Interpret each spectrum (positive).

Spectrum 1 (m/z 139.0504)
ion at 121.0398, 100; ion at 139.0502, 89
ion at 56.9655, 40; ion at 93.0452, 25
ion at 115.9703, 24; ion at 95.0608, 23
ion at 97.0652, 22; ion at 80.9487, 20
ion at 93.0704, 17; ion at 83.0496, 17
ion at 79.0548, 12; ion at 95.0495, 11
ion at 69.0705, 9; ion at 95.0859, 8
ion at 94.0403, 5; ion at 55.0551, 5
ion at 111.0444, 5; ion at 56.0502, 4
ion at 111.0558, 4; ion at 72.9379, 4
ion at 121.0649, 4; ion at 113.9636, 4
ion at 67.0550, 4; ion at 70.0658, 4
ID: Tentatively Urocanic acid, O=C(O)C=Cc1cnc[nH]1 (C6H6N2O2, [M+H]+). Retention time: 0.3 min.
Structure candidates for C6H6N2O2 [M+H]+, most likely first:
- Urocanic acid, O=C(O)C=Cc1cnc[nH]1 (59%)
- none of these (41%)
Fragment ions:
- 139.0502: precursor
- 121.0398: C6H5N2O+
- 111.0558: C5H7N2O+
- 95.0608: C5H7N2+
- 93.0452: C5H5N2+
- 83.0496: C5H7O+
- 67.0550: C5H7+
- 56.0502: C3H6N+
- 55.0551: C4H7+

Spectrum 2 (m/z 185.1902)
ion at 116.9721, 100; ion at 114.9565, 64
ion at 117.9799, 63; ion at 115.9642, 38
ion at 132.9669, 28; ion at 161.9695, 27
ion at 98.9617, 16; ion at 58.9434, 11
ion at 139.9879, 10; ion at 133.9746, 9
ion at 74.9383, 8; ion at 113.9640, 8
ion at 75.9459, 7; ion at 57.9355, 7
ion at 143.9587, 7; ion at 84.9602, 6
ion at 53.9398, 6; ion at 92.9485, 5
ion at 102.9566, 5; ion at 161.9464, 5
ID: Likely inorganic or metal-containing ion. Retention time: 0.2 min.

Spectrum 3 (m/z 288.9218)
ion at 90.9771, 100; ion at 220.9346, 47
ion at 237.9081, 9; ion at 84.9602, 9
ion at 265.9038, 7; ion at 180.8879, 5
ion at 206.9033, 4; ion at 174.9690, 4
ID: Likely inorganic or metal-containing ion. Retention time: 0.3 min.

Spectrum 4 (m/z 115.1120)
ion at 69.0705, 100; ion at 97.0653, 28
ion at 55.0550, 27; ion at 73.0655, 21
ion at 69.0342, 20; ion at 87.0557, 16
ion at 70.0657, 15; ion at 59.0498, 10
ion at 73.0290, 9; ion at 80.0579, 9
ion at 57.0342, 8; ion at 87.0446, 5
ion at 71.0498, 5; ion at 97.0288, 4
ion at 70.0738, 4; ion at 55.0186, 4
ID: Mass differences fit C3H6 to 73.0655, C2H6O to 69.0705. Fragments with one fitting formula: 73.0655 C4H9O+, 70.0657 C4H8N+, 69.0705 C5H9+, 59.0498 C3H7O+, 57.0342 C3H5O+, 55.0550 C4H7+. Retention time: 0.2 min.

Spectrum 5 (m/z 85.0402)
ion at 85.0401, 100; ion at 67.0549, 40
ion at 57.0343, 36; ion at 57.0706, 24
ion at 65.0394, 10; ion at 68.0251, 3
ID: Fragments with one fitting formula: 57.0343 C3H5O+. Retention time: 0.1 min.

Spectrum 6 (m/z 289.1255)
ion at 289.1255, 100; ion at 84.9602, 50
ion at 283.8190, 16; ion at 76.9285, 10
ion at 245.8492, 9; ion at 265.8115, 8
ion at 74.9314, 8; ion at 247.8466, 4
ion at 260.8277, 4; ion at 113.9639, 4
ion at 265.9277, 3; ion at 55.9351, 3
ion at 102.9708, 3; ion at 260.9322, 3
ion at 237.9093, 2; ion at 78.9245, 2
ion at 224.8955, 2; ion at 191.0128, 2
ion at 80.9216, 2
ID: Ion formula probably C11H22NaO7+. This ion alone may not settle the call. Retention time: 0.3 min.

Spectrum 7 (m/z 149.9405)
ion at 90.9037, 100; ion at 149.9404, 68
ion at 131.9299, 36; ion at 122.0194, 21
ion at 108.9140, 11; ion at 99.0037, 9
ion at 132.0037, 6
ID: Likely iron adduct ion: FeC2H5NOCl+. Retention time: 0.3 min.

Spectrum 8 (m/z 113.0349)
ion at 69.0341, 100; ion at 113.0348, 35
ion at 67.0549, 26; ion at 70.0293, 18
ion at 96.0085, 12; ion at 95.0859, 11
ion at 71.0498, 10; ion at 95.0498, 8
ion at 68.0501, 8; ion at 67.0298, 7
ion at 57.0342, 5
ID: Tentatively Uracil, O=c1cc[nH]c(=O)[nH]1 (C4H4N2O2, [M+H]+). Retention time: 0.2 min.

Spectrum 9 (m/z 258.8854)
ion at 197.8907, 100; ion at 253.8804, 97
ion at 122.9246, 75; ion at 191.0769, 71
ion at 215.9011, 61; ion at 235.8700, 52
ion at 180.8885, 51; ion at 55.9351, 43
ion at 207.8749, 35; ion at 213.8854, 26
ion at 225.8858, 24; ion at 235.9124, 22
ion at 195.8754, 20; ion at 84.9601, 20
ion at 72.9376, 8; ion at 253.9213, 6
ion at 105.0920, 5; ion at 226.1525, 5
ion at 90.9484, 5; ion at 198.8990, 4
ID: Likely inorganic or metal-containing ion. Retention time: 0.2 min.

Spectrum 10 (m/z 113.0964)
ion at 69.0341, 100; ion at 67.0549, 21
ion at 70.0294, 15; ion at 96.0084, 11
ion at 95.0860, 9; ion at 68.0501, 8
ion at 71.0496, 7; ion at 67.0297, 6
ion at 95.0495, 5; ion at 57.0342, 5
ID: C7H13O+; most likely C7H12O as [M+H]+. No structure assigned. Retention time: 0.2 min.
Structure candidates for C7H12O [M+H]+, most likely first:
- 4-Heptenal, CCC=CCCC=O (26%)
- 2-methylcyclohexanone, CC1CCCCC1=O (7%)
- 1-Hepten-3-one, C=CC(=O)CCCC (5%)
- 1,6-Heptadien-4-ol, C=CCC(O)CC=C (3%)
- none of these (59%)
Fragment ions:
- 95.0860: C7H11+
- 71.0496: C4H7O+
- 69.0341: C4H5O+
- 67.0549: C5H7+
- 57.0342: C3H5O+

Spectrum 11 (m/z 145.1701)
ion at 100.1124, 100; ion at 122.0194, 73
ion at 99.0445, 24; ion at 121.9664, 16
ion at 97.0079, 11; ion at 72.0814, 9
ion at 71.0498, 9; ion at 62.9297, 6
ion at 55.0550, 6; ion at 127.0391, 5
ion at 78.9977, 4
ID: C8H21N2+; most likely C8H20N2 as [M+H]+. No structure assigned. Much of the strong signal is not assigned to this ion. Retention time: 0.3 min.

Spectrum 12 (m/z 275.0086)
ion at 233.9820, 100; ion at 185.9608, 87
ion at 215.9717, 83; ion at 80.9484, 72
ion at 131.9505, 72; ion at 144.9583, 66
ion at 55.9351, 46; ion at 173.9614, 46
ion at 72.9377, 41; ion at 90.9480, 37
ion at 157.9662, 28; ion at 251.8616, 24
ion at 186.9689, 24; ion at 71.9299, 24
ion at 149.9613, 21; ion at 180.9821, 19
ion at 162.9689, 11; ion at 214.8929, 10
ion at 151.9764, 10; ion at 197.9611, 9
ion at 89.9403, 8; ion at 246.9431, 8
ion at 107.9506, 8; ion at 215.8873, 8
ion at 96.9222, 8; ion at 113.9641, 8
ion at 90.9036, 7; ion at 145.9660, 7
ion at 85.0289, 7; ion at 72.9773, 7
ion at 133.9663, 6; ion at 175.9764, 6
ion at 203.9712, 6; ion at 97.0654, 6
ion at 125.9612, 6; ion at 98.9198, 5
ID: Likely inorganic or metal-containing ion. Retention time: 0.3 min.

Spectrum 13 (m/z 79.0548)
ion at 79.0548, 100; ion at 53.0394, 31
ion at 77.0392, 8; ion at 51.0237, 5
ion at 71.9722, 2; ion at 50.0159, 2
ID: Ion formula C6H7+; adduct and structure open. Retention time: 0.0 min.
Fragment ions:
- 79.0548: precursor
- 53.0394: C4H5+
- 51.0237: C4H3+

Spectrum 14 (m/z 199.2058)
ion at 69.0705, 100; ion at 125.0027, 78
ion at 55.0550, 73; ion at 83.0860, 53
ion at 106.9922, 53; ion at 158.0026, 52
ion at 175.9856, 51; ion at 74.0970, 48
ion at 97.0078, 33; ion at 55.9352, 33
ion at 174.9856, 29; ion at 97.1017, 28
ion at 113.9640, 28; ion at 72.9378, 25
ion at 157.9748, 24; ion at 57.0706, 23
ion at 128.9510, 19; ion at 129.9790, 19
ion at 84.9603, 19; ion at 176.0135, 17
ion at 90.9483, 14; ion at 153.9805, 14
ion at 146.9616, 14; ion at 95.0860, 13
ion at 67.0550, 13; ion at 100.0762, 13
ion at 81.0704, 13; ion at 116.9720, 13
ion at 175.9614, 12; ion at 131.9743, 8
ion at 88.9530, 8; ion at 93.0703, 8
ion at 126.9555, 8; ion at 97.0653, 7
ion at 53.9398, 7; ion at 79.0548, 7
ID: C13H27O+; most likely C13H26O as [M+H]+. No structure assigned. Much of the strong signal is not assigned to this ion. Retention time: 0.2 min.

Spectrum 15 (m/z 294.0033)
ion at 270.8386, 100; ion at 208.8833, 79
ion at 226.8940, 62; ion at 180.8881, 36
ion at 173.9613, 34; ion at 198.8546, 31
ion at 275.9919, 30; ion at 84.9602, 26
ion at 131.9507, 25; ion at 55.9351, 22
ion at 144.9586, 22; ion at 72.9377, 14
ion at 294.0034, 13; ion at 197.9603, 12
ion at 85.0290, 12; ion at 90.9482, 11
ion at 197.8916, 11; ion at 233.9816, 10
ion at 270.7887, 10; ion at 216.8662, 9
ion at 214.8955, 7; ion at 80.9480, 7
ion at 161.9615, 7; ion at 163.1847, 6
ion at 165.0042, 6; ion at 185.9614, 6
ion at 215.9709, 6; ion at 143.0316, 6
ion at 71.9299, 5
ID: Likely inorganic or metal-containing ion. Retention time: 0.3 min.

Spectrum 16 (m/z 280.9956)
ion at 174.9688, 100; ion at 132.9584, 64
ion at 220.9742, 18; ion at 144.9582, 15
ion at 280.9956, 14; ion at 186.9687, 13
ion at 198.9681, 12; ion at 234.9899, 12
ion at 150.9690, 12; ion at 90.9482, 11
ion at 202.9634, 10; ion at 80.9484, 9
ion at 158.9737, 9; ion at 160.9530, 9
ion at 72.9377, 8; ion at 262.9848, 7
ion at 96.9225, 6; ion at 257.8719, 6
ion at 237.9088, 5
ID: Likely inorganic or metal-containing ion. Retention time: 0.3 min.

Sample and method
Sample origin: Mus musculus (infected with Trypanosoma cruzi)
Mass spectrometer: Q Exactive
Material: blood plasma
Run type: standard
Method: polar C18, positive mode, Q Exactive
Extract: methanol (100%)
Dataset: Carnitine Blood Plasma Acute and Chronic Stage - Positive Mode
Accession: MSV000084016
